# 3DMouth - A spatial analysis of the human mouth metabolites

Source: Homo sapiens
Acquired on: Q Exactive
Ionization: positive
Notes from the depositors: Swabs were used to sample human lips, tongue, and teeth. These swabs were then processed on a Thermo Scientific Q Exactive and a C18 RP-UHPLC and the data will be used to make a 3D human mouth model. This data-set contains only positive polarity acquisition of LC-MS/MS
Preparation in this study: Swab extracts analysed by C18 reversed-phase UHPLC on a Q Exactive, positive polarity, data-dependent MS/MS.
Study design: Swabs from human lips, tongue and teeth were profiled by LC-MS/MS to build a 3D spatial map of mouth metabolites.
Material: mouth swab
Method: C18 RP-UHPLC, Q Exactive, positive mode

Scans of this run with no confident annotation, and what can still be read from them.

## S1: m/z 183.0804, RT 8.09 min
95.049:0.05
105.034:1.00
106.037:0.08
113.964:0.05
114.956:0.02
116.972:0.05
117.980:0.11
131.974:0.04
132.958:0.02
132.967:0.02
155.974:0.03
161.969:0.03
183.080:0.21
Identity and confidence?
Likely Benzophenone, O=C(c1ccccc1)c1ccccc1 (C13H10O, [M+H]+). Class: Benzene and substituted derivatives.
Ranked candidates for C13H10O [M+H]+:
- 0.78 Benzophenone, O=C(c1ccccc1)c1ccccc1
- 0.22 none of these
Peaks:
- 95.049 C6H7O+ (loss of C7H4)
- 105.034 C7H5O+ benzoyl
- 183.080 C13H11O+ precursor

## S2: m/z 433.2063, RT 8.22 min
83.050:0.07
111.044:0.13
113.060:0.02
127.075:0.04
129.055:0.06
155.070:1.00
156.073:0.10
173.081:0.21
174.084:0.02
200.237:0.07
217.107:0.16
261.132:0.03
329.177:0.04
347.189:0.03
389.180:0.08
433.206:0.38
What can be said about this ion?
[M+H]+ of C20H32O10; best candidate, uncertain: 1,4,7,14,17,20-hexaoxacyclohexacosane-8,13,21,26-tetrone, O=C1CCCCC(=O)OCCOCCOC(=O)CCCCC(=O)OCCOCCO1. Class: Carboxylic acids and derivatives.
Ranked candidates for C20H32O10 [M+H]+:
- 0.67 1,4,7,14,17,20-hexaoxacyclohexacosane-8,13,21,26-tetrone, O=C1CCCCC(=O)OCCOCCOC(=O)CCCCC(=O)OCCOCCO1
- 0.33 none of these
Peaks:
- 83.050 C5H7O+
- 111.044 C6H7O2+
- 127.075 C7H11O2+
- 129.055 C6H9O3+
- 155.070 C8H11O3+
- 173.081 C8H13O4+
- 217.107 C10H17O5+
- 389.180 C18H29O9+ (loss of C2H4O)
- 433.206 C20H33O10+ precursor

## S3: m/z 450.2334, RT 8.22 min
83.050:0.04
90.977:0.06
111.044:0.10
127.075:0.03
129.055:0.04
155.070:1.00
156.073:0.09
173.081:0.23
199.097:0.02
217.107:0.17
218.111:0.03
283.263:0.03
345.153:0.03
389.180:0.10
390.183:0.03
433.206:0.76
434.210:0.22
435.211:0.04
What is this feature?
Likely 1,4,7,14,17,20-hexaoxacyclohexacosane-8,13,21,26-tetrone, O=C1CCCCC(=O)OCCOCCOC(=O)CCCCC(=O)OCCOCCO1 (C20H32O10, [M+NH4]+). Class: Carboxylic acids and derivatives.
Ranked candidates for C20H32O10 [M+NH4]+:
- 0.74 1,4,7,14,17,20-hexaoxacyclohexacosane-8,13,21,26-tetrone, O=C1CCCCC(=O)OCCOCCOC(=O)CCCCC(=O)OCCOCCO1
- 0.26 none of these
Peaks:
- 83.050 C5H7O+
- 111.044 C6H7O2+
- 155.070 C8H11O3+
- 173.081 C8H13O4+
- 217.107 C10H17O5+
- 389.180 C18H29O9+ (loss of C2H7NO)
- 433.206 C20H33O10+ (loss of NH3)

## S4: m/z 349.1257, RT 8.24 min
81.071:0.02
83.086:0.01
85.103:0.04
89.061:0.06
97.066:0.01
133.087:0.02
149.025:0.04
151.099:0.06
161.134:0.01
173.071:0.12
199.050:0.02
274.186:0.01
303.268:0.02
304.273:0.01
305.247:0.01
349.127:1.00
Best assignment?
Ion formula probably C16H22NaO7+.
Peaks:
- 81.071 C6H9+
- 83.086 C6H11+
- 85.103 C6H13+
- 89.061 C4H9O2+
- 97.066 C6H9O+
- 133.087 C6H13O3+
- 149.025 C8H5O3+
- 151.099 C6H15O4+
- 161.134 C12H17+
- 349.127 C16H22NaO7+ precursor

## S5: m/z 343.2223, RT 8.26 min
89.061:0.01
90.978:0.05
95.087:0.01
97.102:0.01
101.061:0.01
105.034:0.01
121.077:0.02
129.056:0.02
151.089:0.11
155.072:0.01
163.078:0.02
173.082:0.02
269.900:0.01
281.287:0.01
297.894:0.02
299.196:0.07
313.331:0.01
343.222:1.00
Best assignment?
By mass alone: 97.102 C7H13+, 95.087 C7H11+, 89.061 C4H9O2+.

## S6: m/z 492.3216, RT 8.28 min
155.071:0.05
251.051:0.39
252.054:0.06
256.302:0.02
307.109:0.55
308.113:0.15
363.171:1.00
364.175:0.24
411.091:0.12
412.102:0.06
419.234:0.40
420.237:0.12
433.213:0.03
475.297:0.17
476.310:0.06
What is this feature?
[M+NH4]+ of C28H43O4P; best candidate, uncertain: bis(2,4-ditert-butylphenyl) hydrogen phosphate, CC(C)(C)c1ccc(OP(=O)(O)Oc2ccc(C(C)(C)C)cc2C(C)(C)C)c(C(C)(C)C)c1. Class: Organic phosphoric acids and derivatives.
Ranked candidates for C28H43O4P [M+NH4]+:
- 0.63 bis(2,4-ditert-butylphenyl) hydrogen phosphate, CC(C)(C)c1ccc(OP(=O)(O)Oc2ccc(C(C)(C)C)cc2C(C)(C)C)c(C(C)(C)C)c1
- 0.04 bis(2,6-ditert-butylphenyl) hydrogen phosphate, CC(C)(C)c1cccc(C(C)(C)C)c1OP(=O)(O)Oc1c(C(C)(C)C)cccc1C(C)(C)C
- 0.03 bis(3,5-ditert-butylphenyl) hydrogen phosphate, CC(C)(C)c1cc(OP(=O)(O)Oc2cc(C(C)(C)C)cc(C(C)(C)C)c2)cc(C(C)(C)C)c1
- 0.30 none of these
Peaks:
- 307.109 C16H20O4P+
- 363.171 C20H28O4P+
- 419.234 C24H36O4P+ (loss of C4H11N)
- 475.297 C28H44O4P+ (loss of NH3)

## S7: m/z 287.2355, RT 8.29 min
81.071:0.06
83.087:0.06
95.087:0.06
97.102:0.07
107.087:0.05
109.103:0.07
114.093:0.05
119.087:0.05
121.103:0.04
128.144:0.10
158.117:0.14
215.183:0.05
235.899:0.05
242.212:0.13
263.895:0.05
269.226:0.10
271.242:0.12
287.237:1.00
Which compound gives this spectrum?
Ion formula probably C20H31O+.
Peaks:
- 81.071 C6H9+
- 83.087 C6H11+
- 95.087 C7H11+
- 97.102 C7H13+
- 107.087 C8H11+
- 109.103 C8H13+
- 119.087 C9H11+
- 121.103 C9H13+
- 269.226 C20H29+ (loss of H2O)
- 287.237 C20H31O+ precursor

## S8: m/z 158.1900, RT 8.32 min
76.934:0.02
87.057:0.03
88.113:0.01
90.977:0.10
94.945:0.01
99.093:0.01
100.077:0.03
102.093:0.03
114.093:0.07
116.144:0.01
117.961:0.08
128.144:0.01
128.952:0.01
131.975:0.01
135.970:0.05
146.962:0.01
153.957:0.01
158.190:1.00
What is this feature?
Mass differences fit C3H6 to 116.144. By mass alone: 128.144 C8H18N+, 116.144 C7H18N+, 88.113 C5H14N+.

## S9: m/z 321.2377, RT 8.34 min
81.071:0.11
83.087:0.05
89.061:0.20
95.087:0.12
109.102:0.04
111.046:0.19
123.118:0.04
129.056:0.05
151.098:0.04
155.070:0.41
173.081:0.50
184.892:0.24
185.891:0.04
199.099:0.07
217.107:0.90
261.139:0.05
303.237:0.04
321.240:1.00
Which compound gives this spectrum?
Ion formula probably C18H34NaO3+. This scan alone may not settle the call.

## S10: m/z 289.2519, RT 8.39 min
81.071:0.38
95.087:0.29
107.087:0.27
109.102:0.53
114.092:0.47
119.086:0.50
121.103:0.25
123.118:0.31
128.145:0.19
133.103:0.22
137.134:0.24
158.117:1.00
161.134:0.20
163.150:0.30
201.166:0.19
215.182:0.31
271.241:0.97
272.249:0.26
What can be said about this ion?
Ion C20H33O+, likely [M+H]+ of C20H32O; structure open.
Peaks:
- 81.071 C6H9+
- 95.087 C7H11+
- 107.087 C8H11+
- 109.102 C8H13+
- 119.086 C9H11+
- 121.103 C9H13+
- 123.118 C9H15+
- 133.103 C10H13+
- 137.134 C10H17+
- 161.134 C12H17+
- 163.150 C12H19+
- 201.166 C15H21+ (loss of C5H12O)
- 215.182 C16H23+ (loss of C4H10O)
- 271.241 C20H31+ (loss of H2O)

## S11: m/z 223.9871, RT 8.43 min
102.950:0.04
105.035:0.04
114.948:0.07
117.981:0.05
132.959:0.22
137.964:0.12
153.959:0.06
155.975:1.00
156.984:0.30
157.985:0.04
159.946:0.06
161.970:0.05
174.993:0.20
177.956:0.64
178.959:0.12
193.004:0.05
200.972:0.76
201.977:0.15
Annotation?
Reads as inorganic or metal-containing ion.

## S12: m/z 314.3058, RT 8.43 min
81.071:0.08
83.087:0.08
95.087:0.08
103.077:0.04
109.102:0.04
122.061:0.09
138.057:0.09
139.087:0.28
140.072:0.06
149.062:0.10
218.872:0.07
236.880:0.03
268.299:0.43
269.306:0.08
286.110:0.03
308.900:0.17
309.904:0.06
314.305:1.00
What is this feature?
Ion formula probably C19H40NO2+. This spectrum alone may not be enough to confirm it.

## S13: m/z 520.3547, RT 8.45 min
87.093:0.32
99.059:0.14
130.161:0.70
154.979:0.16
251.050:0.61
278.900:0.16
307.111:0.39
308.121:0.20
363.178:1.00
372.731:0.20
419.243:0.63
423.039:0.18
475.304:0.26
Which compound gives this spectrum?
By mass alone: 130.161 C8H20N+, 87.093 C4H11N2+.

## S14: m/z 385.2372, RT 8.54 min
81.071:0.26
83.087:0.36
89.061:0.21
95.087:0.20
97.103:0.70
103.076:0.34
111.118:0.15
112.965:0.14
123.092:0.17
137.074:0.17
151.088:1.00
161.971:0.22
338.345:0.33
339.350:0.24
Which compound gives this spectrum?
Ion formula probably C22H34NaO4+. This scan alone may not settle the call.

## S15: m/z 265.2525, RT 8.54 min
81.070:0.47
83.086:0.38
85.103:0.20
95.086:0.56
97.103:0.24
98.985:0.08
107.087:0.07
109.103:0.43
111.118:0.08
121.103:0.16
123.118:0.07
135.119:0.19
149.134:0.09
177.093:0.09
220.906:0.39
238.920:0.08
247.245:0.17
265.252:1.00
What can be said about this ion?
Ion formula probably C18H33O+. This scan alone may not settle the call.
Peaks:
- 81.070 C6H9+
- 83.086 C6H11+
- 85.103 C6H13+
- 95.086 C7H11+
- 97.103 C7H13+
- 107.087 C8H11+
- 109.103 C8H13+
- 111.118 C8H15+
- 121.103 C9H13+
- 123.118 C9H15+
- 135.119 C10H15+
- 149.134 C11H17+
- 247.245 C18H31+ (loss of H2O)
- 265.252 C18H33O+ precursor

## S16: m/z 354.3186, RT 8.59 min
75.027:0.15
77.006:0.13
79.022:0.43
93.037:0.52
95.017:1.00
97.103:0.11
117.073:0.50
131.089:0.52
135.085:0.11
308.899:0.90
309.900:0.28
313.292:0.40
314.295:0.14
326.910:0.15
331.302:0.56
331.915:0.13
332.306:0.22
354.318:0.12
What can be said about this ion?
By mass alone: 97.103 C7H13+.

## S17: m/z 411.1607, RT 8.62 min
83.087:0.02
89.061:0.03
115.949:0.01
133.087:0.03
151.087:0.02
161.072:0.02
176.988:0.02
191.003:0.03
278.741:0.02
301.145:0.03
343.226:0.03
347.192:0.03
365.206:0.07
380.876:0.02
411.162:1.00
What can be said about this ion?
Ion formula probably C18H28NaO9+. This ion alone may not settle the call.

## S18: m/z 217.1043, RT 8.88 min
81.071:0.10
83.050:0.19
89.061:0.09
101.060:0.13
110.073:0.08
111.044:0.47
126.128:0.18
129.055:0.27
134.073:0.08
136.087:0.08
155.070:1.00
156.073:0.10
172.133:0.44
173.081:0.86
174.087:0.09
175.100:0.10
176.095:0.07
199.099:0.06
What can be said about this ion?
Ion formula probably C9H14N4NaO+. Class: Carboxylic acids and derivatives.
Peaks:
- 81.071 C6H9+
- 83.050 C5H7O+
- 134.073 C7H8N3+ (loss of C2H6NNaO)
- 136.087 C7H10N3+ (loss of C2H4NNaO)
- 173.081 C7H10N4Na+ (loss of C2H4O)
- 175.100 C9H11N4+ (loss of H3NaO)

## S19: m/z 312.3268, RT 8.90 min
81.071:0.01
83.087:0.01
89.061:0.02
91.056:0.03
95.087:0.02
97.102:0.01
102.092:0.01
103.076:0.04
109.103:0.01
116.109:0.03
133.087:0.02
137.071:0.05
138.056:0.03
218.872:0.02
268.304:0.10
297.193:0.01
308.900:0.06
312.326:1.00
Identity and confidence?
Ion C20H42NO+, likely [M+H]+ of C20H41NO; structure open.

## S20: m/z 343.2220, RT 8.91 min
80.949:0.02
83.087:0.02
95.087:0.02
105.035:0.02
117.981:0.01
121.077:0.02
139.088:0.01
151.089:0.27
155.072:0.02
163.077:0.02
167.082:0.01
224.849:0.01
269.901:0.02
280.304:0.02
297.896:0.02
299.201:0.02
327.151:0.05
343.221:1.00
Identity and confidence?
Ion formula probably C20H32NaO3+. This scan alone may not settle the call.

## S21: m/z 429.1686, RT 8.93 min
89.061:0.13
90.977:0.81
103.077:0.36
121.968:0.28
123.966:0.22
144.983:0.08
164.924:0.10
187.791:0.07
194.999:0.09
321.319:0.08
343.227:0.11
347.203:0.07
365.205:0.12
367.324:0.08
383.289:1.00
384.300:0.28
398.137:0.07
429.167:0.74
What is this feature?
By mass alone: 89.061 C4H9O2+.

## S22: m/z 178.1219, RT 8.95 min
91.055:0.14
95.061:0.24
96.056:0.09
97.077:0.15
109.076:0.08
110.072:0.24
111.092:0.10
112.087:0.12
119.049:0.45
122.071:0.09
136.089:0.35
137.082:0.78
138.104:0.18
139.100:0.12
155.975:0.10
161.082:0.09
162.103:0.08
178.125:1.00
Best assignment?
Ion formula C11H16NO+; adduct and structure open.
Ranked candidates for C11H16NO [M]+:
- 0.07 trimethyl-(4-methylbenzoyl)azanium, Cc1ccc(C(=O)[N+](C)(C)C)cc1
- 0.06 (2-formylphenyl)methyl-trimethylazanium, C[N+](C)(C)Cc1ccccc1C=O
- 0.05 [(E)-2-(4-hydroxyphenyl)ethenyl]-trimethylazanium, C[N+](C)(C)C=Cc1ccc(O)cc1
- 0.82 none of these
Peaks:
- 91.055 C7H7+ (loss of C4H9NO)
- 119.049 C8H7O+ (loss of C3H9N)
- 178.125 C11H16NO+ precursor

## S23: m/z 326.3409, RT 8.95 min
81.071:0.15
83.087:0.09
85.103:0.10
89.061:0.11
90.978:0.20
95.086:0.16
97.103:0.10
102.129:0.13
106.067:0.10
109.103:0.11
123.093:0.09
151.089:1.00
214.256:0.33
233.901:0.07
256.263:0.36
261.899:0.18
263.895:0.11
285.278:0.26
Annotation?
Ion formula probably C21H44NO+.

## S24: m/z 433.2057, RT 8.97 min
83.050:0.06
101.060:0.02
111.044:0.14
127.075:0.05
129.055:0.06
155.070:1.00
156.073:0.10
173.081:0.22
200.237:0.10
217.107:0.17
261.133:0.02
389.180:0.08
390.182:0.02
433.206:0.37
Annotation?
[M+H]+ of C20H32O10; best candidate, uncertain: 1,4,7,14,17,20-hexaoxacyclohexacosane-8,13,21,26-tetrone, O=C1CCCCC(=O)OCCOCCOC(=O)CCCCC(=O)OCCOCCO1. Class: Carboxylic acids and derivatives.
Ranked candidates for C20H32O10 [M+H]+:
- 0.67 1,4,7,14,17,20-hexaoxacyclohexacosane-8,13,21,26-tetrone, O=C1CCCCC(=O)OCCOCCOC(=O)CCCCC(=O)OCCOCCO1
- 0.33 none of these
Peaks:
- 83.050 C5H7O+
- 111.044 C6H7O2+
- 127.075 C7H11O2+
- 129.055 C6H9O3+
- 155.070 C8H11O3+
- 173.081 C8H13O4+
- 217.107 C10H17O5+
- 389.180 C18H29O9+ (loss of C2H4O)
- 433.206 C20H33O10+ precursor

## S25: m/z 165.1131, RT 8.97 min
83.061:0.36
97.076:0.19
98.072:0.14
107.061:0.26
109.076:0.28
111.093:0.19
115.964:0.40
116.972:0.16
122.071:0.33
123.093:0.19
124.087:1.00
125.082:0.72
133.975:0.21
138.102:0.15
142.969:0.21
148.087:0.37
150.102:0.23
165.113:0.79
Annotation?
Ion formula probably C8H13N4+. This scan alone may not settle the call.
Peaks:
- 83.061 C4H7N2+ (loss of C4H6N2)
- 97.076 C5H9N2+ (loss of C3H4N2)
- 98.072 C4H8N3+ (loss of C4H5N)
- 107.061 C6H7N2+ (loss of C2H6N2)
- 109.076 C6H9N2+ (loss of C2H4N2)
- 111.093 C6H11N2+ (loss of C2H2N2)
- 122.071 C6H8N3+ (loss of C2H5N)
- 123.093 C7H11N2+ (loss of CH2N2)
- 124.087 C6H10N3+ (loss of C2H3N)
- 125.082 C5H9N4+ (loss of C3H4)
- 138.102 C7H12N3+ (loss of HCN)
- 148.087 C8H10N3+ (loss of NH3)
- 165.113 C8H13N4+ precursor
